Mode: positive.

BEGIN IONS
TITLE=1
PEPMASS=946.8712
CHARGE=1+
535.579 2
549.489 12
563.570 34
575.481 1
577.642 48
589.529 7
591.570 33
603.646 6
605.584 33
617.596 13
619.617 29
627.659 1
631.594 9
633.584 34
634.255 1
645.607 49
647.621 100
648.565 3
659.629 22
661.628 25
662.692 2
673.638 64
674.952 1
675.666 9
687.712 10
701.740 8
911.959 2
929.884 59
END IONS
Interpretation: Best ion formula, uncertain: C60H116NO6+. Eluted at 72.0 min.

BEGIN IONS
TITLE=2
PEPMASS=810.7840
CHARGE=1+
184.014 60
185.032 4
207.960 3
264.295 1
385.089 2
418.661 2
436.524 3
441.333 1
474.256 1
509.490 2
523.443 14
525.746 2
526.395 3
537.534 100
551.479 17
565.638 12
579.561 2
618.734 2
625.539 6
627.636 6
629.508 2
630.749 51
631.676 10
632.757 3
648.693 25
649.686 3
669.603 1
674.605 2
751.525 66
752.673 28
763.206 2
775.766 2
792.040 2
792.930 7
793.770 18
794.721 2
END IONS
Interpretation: Best ion formula, uncertain: C51H104NO5+. This scan alone may not settle the call. Eluted at 71.9 min.

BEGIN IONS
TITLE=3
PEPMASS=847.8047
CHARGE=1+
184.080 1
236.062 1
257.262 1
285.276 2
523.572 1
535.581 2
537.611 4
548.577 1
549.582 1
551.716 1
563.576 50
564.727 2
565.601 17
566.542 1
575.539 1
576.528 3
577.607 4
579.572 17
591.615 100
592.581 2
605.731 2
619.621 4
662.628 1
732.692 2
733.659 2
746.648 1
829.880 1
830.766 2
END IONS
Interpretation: Best ion formula, uncertain: C55H107O5+. This scan alone may not settle the call. Much of the strong signal is not assigned to this ion. Eluted at 72.6 min.

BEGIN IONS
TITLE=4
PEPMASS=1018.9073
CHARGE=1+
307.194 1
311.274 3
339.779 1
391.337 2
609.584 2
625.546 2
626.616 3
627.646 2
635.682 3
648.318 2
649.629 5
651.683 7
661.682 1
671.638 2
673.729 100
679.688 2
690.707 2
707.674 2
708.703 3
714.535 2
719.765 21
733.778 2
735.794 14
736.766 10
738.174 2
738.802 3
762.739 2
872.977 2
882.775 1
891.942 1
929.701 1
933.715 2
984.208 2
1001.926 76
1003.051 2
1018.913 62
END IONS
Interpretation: Best ion formula, uncertain: C67H120NO5+. Another ion of the same compound would help confirm this. Eluted at 72.4 min.

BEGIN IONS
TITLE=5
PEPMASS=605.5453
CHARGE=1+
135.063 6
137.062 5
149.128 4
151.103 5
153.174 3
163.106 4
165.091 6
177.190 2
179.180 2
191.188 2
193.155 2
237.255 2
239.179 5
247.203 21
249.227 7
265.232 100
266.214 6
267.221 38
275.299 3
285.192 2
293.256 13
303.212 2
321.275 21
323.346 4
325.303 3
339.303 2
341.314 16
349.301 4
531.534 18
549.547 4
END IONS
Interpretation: The ion is C39H73O4+. This scan alone may not settle the call. Eluted at 72.0 min.

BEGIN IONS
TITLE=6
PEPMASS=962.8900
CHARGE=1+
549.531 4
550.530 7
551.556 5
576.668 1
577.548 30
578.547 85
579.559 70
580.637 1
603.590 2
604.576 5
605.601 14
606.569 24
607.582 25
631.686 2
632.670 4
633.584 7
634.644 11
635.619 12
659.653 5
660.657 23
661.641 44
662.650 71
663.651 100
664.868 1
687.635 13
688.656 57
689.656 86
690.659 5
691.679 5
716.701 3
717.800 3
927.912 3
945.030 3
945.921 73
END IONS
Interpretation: Best ion formula, uncertain: C61H118NO6+. The selected precursor is its M+2 isotope peak. Eluted at 72.5 min.

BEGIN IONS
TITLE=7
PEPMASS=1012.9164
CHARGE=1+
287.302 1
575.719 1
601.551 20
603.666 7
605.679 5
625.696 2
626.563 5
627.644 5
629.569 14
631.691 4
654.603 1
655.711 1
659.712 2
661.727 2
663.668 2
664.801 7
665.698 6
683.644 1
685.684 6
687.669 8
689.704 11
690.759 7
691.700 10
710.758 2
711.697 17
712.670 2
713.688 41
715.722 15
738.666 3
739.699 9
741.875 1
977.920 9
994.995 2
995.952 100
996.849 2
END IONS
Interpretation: Best ion formula, uncertain: C65H122NO6+. Eluted at 72.6 min.

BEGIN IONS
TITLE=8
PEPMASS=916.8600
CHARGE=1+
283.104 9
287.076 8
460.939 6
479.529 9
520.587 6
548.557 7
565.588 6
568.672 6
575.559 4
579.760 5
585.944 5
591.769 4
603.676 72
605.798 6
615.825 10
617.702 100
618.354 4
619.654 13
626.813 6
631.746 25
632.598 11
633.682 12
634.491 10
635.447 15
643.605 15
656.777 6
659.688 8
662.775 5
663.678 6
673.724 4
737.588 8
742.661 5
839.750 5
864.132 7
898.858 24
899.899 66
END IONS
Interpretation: Best ion formula, uncertain: C59H114NO5+. Eluted at 72.1 min.

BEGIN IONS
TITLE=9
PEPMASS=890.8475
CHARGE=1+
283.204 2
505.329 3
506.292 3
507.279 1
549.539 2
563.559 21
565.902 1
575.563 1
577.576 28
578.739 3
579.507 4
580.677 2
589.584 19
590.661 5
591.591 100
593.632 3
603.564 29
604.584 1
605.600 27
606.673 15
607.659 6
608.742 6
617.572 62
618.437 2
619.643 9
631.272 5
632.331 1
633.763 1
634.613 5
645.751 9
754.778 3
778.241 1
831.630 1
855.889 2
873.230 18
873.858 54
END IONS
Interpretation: Best ion formula, uncertain: C57H112NO5+. Eluted at 72.0 min.
Peak formulas, by exact mass: 603.564: C40H75O3+; 617.572: C40H75NO3+•

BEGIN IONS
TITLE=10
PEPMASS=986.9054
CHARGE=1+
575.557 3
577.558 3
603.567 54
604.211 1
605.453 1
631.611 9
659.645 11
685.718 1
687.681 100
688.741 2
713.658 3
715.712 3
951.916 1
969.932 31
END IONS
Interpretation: Best ion formula, uncertain: C63H120NO6+. Eluted at 72.2 min.
Peak formulas, by exact mass: 603.567: C40H75O3+

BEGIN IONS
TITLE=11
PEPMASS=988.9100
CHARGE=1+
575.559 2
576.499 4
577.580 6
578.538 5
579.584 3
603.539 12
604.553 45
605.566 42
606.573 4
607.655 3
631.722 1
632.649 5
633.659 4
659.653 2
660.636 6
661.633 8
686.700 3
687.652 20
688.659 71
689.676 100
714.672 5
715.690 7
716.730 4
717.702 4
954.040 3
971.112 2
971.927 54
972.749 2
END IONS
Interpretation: Best ion formula, uncertain: C63H120NO6+. The selected precursor is its M+2 isotope peak. Eluted at 72.4 min.

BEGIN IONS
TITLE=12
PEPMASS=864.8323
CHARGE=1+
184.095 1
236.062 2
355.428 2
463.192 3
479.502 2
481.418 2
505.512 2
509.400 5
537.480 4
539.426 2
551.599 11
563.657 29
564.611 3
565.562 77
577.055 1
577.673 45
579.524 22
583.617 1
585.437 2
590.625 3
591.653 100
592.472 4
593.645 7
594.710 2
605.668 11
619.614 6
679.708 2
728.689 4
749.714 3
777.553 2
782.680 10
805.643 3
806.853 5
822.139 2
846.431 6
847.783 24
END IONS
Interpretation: Best ion formula, uncertain: C55H110NO5+. This scan alone may not settle the call. Eluted at 72.4 min.

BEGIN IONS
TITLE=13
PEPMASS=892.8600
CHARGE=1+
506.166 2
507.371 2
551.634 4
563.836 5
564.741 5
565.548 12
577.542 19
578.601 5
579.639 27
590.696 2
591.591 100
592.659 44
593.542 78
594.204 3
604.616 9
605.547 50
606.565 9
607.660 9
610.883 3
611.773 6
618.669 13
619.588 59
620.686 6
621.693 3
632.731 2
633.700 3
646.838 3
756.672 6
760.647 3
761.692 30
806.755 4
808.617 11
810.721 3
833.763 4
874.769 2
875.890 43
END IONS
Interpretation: Best ion formula, uncertain: C57H114NO5+. Eluted at 72.3 min.

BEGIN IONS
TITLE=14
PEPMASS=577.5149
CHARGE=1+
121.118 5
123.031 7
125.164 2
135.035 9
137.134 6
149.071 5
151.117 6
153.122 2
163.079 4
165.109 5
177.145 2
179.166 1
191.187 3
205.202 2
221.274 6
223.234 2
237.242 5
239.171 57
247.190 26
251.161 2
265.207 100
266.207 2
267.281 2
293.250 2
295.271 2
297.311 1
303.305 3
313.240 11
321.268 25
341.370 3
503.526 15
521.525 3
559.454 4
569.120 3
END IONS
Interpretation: Best ion formula, uncertain: C37H69O4+. This scan alone may not settle the call. Eluted at 72.4 min.

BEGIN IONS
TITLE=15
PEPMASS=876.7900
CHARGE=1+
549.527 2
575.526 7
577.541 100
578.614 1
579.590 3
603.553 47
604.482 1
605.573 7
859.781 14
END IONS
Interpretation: Best ion formula, uncertain: C55H106NO6+. Eluted at 71.9 min.
Peak formulas, by exact mass: 603.553: C36H75O6+

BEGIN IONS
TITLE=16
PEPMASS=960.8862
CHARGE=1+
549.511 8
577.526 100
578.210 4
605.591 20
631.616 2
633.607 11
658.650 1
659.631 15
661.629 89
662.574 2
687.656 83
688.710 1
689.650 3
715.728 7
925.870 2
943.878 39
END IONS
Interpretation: Best ion formula, uncertain: C61H118NO6+. Eluted at 72.3 min.

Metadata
Organism: Homo sapiens
MS platform: LTQ Orbitrap Velos
Preparation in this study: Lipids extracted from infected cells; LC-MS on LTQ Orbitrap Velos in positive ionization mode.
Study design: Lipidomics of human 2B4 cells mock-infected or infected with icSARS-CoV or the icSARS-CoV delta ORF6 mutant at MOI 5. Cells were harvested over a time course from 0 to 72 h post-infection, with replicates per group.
Dose: MOI 5
Method: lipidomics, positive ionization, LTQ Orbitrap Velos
Material: cells
Treatment: icSARS-CoV infection
Time: 24 h post-infection
Strain: 2B4
Title: Lipidomics charactarization of SARS infected 2B4 cells positive ionization
Accession: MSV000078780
